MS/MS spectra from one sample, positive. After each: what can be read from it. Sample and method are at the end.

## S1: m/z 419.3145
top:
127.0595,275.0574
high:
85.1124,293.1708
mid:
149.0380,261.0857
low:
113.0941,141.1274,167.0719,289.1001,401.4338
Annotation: Best ion formula, uncertain: C26H43O4+. A better scan would help confirm this. Much of the strong signal is not assigned to this ion. Retention time: 777 s.

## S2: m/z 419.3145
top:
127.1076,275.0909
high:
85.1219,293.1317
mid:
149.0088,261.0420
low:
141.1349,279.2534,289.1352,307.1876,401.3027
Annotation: Ion formula C26H43O4+; adduct and structure open. A better scan would help confirm this. Much of the strong signal is not assigned to this ion. Retention time: 797 s.

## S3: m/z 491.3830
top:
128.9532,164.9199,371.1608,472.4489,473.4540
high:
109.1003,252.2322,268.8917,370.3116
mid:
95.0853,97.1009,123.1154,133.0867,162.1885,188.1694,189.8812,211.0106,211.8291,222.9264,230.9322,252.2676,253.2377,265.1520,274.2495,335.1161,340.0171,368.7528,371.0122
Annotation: Best ion formula, uncertain: C29H51N2O4+. A better scan would help confirm this. Much of the strong signal is not assigned to this ion. Retention time: 839 s.

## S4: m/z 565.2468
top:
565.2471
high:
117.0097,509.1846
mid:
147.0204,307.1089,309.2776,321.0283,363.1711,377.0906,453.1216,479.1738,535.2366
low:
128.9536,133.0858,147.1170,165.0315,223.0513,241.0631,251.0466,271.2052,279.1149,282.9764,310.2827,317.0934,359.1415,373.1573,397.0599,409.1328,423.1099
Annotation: Mass differences fit CH2O to 535.2366, C4H8 to 509.1846. Small ions: 147.1170 C11H15+, 133.0858 C6H13O3+. Retention time: 773 s.

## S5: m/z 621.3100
top:
621.3094 [precursor]
high:
565.2478 [C29H43O7P2+]
mid:
117.0098,509.1852 [C25H35O7P2+],535.2372 [C28H41O6P2+],591.3000 [C32H49O6P2+]
low:
147.0205,215.1427,223.0518,271.2061,279.1143 [C15H20O3P+],307.1091,321.0283 [C11H15O7P2+],335.1770 [C19H28O3P+],359.1409,363.1715 [C20H28O4P+],377.0911 [C15H23O7P2+],433.1537 [C19H31O7P2+],453.1226 [C21H27O7P2+],479.1743 [C24H33O6P2+]
Annotation: Likely formula C33H50O7P2 ([M+H]+, ion C33H51O7P2+). A better scan would help confirm this. Retention time: 771 s.
Possible structures for C33H50O7P2 [M+H]+ (probability): 0.29 CC(C)(C)c1ccc(OP2OCC3(CO2)COP(=O)(Oc2ccc(C(C)(C)C)cc2C(C)(C)C)OC3)c(C(C)(C)C)c1; 0.03 CC(C)(C)c1ccc(OP2(=O)OCC3(CO2)COP(=O)(c2ccc(C(C)(C)C)cc2C(C)(C)C)OC3)c(C(C)(C)C)c1 (in silico); 0.68 something else

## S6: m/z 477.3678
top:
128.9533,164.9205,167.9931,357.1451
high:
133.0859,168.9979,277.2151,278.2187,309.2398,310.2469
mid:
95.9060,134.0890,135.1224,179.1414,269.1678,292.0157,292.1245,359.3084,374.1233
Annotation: Best ion formula, uncertain: C28H49N2O4+. A better scan would help confirm this. Retention time: 814 s.

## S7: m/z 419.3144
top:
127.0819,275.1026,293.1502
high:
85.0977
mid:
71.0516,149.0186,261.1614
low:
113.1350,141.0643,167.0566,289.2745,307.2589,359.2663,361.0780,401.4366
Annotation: Ion formula C26H43O4+; adduct and structure open. A better scan would help confirm this. Much of the strong signal is not assigned to this ion. Retention time: 770 s.

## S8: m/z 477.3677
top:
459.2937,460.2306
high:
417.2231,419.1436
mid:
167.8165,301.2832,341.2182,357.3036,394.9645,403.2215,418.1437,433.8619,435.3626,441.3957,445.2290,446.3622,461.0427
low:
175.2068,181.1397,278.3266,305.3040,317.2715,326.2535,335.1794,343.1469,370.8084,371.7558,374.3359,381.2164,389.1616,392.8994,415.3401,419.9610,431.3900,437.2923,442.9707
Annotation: Best ion formula, uncertain: C28H49N2O4+. A better scan would help confirm this. Much of the strong signal is not assigned to this ion. Retention time: 788 s.

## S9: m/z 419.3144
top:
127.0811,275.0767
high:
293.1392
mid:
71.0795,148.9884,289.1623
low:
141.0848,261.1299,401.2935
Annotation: Best ion formula, uncertain: C26H43O4+. A better scan would help confirm this. Much of the strong signal is not assigned to this ion. Retention time: 819 s.

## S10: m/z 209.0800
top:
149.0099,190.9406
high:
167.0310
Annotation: Best ion formula, uncertain: C11H13O4+. A better scan would help confirm this. Much of the strong signal is not assigned to this ion. Retention time: 800 s.

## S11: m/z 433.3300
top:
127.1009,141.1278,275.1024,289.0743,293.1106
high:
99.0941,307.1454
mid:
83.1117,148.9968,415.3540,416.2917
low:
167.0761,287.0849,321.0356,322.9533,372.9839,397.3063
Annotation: Best ion formula, uncertain: C27H45O4+. Much of the strong signal is not assigned to this ion. Retention time: 837 s.

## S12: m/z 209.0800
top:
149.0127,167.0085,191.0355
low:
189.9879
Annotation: Best ion formula, uncertain: C11H13O4+. A better scan would help confirm this. Much of the strong signal is not assigned to this ion. Retention time: 832 s.

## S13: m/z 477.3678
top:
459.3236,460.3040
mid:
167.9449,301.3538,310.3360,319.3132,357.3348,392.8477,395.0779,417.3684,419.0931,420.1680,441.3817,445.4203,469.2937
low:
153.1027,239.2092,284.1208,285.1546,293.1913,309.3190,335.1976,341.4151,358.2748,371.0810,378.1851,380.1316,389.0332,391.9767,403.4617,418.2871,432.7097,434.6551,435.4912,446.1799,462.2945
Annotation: Best ion formula, uncertain: C28H49N2O4+. A better scan would help confirm this. Much of the strong signal is not assigned to this ion. Retention time: 815 s.

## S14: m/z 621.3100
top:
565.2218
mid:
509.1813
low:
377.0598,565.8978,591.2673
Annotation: Best ion formula, uncertain: C33H51O7P2+. A better scan would help confirm this. Much of the strong signal is not assigned to this ion. Retention time: 771 s.

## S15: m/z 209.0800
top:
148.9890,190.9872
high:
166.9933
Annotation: Best ion formula, uncertain: C11H13O4+. A better scan would help confirm this. Much of the strong signal is not assigned to this ion. Retention time: 812 s.

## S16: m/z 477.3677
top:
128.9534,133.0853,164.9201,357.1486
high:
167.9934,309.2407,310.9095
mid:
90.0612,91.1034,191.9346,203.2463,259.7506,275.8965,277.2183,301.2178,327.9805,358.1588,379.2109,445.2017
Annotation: Best ion formula, uncertain: C28H49N2O4+. A better scan would help confirm this. Retention time: 787 s.

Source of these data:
Sample origin: Homo sapiens
Instrument: LTQ Velos ETD
Method: LC-MS/MS lipidomics, positive mode
Clinical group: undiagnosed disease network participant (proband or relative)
Material: blood plasma
Title: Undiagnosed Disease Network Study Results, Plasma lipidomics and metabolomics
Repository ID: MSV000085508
